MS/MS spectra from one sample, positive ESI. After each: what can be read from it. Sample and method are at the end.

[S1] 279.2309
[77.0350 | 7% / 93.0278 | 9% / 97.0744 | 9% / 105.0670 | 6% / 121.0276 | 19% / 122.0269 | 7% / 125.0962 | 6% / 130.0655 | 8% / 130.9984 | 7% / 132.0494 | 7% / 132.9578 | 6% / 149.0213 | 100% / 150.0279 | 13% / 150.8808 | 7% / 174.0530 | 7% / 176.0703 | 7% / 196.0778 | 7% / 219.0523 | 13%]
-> Ion formula probably C18H31O2+. This scan alone may not settle the call. Much of the strong signal is not assigned to this ion. RT = 7.4 min

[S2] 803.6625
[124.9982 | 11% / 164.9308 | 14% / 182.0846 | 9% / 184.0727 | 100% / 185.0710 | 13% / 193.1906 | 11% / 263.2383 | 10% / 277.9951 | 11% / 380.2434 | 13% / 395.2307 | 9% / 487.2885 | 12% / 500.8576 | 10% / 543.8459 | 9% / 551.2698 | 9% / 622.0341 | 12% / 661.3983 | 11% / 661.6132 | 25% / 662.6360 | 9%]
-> Ion formula probably C45H92N2O7P+. Confidence 0.58. RT = 7.5 min.
Peaks: 263.2383 C18H31O+; 185.0710 C11H9N2O+; 184.0727 C5H15NO4P+; 124.9982 C4HN2O3+

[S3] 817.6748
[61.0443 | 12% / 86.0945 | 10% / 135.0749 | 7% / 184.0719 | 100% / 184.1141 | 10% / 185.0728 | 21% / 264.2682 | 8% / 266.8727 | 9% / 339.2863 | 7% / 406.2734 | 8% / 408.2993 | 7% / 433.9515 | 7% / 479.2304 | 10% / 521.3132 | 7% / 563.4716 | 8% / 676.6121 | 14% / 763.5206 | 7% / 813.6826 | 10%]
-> Tentatively the lipid PC O-38:2 (C46H90NO7P, [M+NH4]+). This scan alone may not settle the call. Confidence 0.69. RT = 7.5 min.
Peaks: 264.2682 C18H34N+; 184.0719 C5H15NO4P+

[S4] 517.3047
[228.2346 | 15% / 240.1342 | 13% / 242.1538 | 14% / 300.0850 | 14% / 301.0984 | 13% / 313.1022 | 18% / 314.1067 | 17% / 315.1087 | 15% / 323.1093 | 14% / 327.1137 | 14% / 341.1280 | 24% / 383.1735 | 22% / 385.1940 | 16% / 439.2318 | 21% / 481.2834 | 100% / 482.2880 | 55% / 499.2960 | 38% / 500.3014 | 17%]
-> Mass differences fit H2O to 499.2960, 2 H2O to 481.2834. No formula scored well. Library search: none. RT = 7.6 min

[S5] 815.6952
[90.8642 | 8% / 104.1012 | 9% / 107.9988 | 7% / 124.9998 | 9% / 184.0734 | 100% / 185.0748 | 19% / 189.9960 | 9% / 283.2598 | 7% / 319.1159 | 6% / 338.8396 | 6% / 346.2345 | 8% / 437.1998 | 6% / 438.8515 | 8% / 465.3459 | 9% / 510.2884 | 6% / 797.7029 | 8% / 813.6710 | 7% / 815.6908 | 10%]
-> Ion C47H96N2O6P+, likely [M+H]+ of C47H95N2O6P; structure open. Confidence 0.75. RT = 7.6 min.
Peaks: 815.6908 precursor; 465.3459 C23H50N2O5P+; 184.0734 C5H15NO4P+; 124.9998 C2H6O4P+

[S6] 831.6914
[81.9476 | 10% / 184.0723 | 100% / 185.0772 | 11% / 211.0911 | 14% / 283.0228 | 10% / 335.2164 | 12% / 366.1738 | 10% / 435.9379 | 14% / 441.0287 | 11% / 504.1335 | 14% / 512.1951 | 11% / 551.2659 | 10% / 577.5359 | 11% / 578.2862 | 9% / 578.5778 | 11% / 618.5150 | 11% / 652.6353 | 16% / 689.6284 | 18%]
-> Ion formula probably C47H96N2O7P+. This scan alone may not settle the call. RT = 7.7 min

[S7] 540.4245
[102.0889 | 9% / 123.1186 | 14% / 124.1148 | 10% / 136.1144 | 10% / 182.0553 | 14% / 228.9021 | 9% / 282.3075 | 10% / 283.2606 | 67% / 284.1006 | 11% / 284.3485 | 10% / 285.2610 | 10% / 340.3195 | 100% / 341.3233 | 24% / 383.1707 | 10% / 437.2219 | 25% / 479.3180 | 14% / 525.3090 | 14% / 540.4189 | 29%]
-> Ion formula probably C31H58NO6+. RT = 7.8 min

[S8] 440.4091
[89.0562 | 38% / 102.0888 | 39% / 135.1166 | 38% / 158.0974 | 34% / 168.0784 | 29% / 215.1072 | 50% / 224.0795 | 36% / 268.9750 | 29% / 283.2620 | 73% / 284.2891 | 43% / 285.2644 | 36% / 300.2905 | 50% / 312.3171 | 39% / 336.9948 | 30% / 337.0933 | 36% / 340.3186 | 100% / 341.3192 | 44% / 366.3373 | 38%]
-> Ion formula probably C27H54NO3+. Much of the strong signal is not assigned to this ion. RT = 7.8 min

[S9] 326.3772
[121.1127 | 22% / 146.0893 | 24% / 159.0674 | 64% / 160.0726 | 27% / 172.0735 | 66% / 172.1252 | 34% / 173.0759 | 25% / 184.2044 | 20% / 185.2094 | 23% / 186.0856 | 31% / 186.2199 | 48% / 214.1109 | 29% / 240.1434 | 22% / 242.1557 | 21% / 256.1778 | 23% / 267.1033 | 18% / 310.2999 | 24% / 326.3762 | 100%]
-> Composition C22H48N+; not identified further. This scan alone may not settle the call. Much of the strong signal is not assigned to this ion. RT = 7.9 min

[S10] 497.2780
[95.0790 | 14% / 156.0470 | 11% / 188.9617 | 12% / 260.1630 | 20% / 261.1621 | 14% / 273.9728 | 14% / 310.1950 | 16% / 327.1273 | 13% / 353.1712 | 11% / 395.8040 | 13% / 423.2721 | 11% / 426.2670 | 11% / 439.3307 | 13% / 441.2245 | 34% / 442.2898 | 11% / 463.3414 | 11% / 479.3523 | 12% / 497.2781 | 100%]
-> Ion formula probably C28H43NaO4P+. This ion alone may not settle the call. Much of the strong signal is not assigned to this ion. RT = 8.2 min

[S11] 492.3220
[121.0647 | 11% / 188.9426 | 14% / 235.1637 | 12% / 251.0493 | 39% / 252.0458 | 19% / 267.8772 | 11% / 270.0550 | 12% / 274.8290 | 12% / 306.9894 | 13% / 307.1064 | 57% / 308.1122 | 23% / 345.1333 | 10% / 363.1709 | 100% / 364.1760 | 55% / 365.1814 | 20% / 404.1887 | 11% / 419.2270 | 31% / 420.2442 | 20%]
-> Ion formula probably C28H47NO4P+. This ion alone may not settle the call. RT = 8.2 min

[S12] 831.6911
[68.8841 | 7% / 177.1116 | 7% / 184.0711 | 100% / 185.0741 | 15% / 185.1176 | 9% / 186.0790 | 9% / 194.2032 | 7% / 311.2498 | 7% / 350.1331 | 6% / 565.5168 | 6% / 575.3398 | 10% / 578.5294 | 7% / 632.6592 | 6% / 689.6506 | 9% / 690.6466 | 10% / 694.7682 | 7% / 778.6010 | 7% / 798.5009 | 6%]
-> Ion formula probably C47H96N2O7P+. RT = 8.2 min

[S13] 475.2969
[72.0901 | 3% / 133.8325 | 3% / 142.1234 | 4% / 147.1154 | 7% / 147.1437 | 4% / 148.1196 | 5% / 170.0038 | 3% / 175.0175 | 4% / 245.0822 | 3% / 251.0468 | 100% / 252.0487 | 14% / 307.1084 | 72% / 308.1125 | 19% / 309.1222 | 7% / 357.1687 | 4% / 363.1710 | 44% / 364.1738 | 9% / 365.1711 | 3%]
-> Ion C28H44O4P+, likely [M+H]+ of C28H43O4P; structure open. This scan alone may not settle the call. Confidence 0.71. RT = 8.2 min.
Candidates for C28H43O4P [M+H]+, with the chance of each: 0.15 CC(C)(C)CC(C)(C)c1ccc(OP(=O)(O)Oc2ccc(C(C)(C)CC(C)(C)C)cc2)cc1; 0.05 bis(2,4-ditert-butylphenyl) hydrogen phosphate, CC(C)(C)c1ccc(OP(=O)(O)Oc2ccc(C(C)(C)C)cc2C(C)(C)C)c(C(C)(C)C)c1; 0.80 not listed
Peaks: 363.1710 C20H28O4P+ (loss of C8H16); 307.1084 C16H20O4P+ (loss of C12H24); 251.0468 C12H12O4P+

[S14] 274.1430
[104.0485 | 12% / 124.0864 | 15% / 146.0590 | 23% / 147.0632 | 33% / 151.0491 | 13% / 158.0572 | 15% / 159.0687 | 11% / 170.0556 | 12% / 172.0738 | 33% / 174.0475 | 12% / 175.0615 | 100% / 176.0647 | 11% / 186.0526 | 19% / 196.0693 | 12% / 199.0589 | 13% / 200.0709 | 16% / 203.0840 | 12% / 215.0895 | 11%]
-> Ion C16H20NO3+, likely [M+H]+ of C16H19NO3; structure open. Much of the strong signal is not assigned to this ion. RT = 8.4 min

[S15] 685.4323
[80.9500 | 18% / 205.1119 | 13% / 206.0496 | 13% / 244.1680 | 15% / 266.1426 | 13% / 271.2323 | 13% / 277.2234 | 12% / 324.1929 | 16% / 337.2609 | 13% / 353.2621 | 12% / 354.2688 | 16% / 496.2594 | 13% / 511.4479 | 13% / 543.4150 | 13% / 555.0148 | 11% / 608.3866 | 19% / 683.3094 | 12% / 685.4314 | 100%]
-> Ion formula probably C42H63NaO4P+. This ion alone may not settle the call. RT = 8.5 min

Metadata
Source given for the study: Homo sapiens
MS platform: maXis
Preparation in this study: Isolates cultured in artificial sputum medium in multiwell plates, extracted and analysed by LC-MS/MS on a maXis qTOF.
Medium: artificial sputum medium
Material: culture
Dataset: CF Strains ASM Media
Keywords: Cystic Fibrosis, isolates, pathogen
